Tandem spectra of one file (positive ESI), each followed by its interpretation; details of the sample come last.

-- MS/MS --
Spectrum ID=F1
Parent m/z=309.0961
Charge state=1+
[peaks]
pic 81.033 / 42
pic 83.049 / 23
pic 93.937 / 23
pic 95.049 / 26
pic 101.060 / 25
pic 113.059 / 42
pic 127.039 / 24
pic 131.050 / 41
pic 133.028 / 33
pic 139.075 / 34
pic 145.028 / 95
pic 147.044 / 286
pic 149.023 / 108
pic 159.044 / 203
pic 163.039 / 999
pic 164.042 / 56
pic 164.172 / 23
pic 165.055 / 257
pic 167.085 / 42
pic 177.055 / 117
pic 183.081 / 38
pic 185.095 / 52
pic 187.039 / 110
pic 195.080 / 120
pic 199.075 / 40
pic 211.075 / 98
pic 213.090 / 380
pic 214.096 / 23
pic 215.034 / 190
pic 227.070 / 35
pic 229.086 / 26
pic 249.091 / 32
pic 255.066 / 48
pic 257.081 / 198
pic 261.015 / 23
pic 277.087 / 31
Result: Losses from the precursor: C5H8O4 to 177.055, C6H10O4 to 163.039, C6H10O5 to 147.044. Candidate ion formulas, none certain: C15H17O7+, score 0.68. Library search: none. Retention 9.1 min.

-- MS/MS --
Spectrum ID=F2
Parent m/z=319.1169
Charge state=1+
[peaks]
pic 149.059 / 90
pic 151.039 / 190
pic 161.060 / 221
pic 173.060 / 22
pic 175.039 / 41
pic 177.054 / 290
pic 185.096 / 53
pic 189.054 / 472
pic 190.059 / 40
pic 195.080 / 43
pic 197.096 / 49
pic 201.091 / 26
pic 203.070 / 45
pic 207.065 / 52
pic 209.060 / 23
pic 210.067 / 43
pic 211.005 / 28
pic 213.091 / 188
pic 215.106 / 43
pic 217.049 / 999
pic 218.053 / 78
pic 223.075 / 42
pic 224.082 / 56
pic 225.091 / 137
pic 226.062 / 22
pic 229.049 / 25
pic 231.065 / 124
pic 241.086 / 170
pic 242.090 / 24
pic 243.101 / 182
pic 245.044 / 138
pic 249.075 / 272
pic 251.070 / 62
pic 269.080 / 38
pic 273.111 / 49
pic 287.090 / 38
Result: Peaks explained: 217.049 C12H9O4+, 189.054 C11H9O3+. C17H19O6+; most likely C17H18O6 as [M+H]+. No structure assigned. Retention 9.1 min.

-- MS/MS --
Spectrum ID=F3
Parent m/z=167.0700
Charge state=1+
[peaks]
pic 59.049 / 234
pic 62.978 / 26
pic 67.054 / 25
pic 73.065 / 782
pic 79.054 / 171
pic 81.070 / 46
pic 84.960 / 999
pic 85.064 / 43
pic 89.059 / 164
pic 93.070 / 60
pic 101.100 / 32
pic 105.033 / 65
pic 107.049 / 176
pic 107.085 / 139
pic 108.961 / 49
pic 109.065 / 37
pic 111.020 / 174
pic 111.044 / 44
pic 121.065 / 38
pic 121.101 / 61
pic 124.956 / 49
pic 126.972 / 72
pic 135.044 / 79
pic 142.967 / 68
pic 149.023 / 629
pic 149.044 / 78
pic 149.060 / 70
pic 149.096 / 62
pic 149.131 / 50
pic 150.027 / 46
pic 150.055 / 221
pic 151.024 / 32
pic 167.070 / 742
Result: Losses from the precursor: C2H4O2 to 107.049. Fragments: 107.049 C7H7O+, 79.054 C6H7+, 59.049 C3H7O+. C9H11O3+; most likely C9H10O3 as [M+H]+. No structure assigned. Retention 9.1 min.

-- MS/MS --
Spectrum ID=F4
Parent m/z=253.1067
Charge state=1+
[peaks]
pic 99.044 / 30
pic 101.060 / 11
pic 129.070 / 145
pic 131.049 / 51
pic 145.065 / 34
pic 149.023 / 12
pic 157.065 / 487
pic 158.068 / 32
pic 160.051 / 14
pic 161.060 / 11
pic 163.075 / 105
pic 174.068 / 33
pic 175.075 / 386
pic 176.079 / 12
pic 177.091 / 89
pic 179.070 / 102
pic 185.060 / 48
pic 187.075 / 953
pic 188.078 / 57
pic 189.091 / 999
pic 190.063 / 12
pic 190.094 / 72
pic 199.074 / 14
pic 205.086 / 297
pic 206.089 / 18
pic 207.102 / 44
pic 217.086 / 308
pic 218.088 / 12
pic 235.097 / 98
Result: Losses from the precursor: 2 H2O to 217.086, CH2O2 + H2O to 189.091. Best ion formula, uncertain: C13H17O5+. This ion alone may not settle the call. Retention 9.1 min.

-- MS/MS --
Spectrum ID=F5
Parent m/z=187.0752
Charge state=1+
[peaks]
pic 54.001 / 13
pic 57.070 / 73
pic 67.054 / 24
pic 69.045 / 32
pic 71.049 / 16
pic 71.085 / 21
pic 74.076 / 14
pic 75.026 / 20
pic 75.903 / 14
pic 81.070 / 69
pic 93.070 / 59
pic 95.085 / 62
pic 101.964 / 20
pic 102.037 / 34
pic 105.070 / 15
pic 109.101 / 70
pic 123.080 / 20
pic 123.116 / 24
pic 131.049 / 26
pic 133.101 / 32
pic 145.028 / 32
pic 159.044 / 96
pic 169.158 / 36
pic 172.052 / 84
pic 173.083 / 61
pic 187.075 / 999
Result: Losses from the precursor: C2H4 to 159.044, C3H6 to 145.028. Fragments: 159.044 C10H7O2+, 145.028 C9H5O2+, 131.049 C9H7O+, 105.070 C8H9+, 71.049 C4H7O+, 67.054 C5H7+. Best ion formula, uncertain: C12H11O2+. Retention 9.1 min.

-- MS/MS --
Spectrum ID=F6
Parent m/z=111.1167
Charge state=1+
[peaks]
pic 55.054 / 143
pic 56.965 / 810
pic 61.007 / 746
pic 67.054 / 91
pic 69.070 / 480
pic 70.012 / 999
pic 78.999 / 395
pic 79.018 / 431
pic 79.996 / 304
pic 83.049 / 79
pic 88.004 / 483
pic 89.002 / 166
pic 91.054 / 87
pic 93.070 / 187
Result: Losses from the precursor: C3H6 to 69.070, C4H8 to 55.054. Best ion formula, uncertain: C8H15+. May be an in-source fragment. Some main peaks are unassigned, so the spectrum may be mixed. Retention 9.2 min.

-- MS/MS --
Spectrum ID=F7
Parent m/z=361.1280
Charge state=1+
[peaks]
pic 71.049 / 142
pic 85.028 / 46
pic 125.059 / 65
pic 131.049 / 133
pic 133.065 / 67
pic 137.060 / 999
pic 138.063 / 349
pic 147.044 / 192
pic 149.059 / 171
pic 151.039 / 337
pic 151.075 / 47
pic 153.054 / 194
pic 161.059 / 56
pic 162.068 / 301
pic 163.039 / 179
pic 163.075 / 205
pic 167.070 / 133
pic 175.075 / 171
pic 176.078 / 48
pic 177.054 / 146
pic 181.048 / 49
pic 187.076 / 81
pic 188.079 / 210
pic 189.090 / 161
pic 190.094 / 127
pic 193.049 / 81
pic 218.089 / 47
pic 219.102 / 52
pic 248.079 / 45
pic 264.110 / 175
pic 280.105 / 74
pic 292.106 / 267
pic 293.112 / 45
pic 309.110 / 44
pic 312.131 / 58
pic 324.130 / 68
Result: Assigned ions: 163.075 C10H11O2+, 153.054 C8H9O3+, 151.039 C8H7O3+, 137.060 C8H9O2+. C19H21O7+; most likely C19H20O7 as [M+H]+. No structure assigned. Retention 9.2 min.

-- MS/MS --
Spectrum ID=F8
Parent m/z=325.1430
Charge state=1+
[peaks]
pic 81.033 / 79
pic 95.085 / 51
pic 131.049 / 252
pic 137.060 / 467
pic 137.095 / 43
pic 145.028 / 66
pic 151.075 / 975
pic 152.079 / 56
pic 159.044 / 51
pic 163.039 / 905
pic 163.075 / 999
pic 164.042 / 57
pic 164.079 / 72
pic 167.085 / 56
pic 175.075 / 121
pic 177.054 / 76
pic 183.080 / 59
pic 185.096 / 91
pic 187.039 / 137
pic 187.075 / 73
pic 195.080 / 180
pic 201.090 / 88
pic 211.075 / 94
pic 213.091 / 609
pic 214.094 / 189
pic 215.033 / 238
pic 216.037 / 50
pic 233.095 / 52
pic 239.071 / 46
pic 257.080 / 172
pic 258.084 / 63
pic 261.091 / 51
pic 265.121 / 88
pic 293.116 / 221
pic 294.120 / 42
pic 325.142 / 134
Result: Losses from the precursor: CH4O to 293.116, C5H8 to 257.080. Fragment formulas: 213.091 C14H13O2+, 163.075 C10H11O2+, 163.039 C9H7O3+, 151.075 C9H11O2+, 137.060 C8H9O2+, 131.049 C9H7O+. Best ion formula, uncertain: C20H21O4+. Retention 9.2 min.

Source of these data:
The study covers: Bacteria, Fungi
Instrument: Q Exactive Plus
Method: reverse phase LC-MS/MS, Q Exactive Plus
Material: wood shavings extract
Extract: 50% methanol soak
Project: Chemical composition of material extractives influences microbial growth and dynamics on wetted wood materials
Tags: metabolomics, built environment, wood
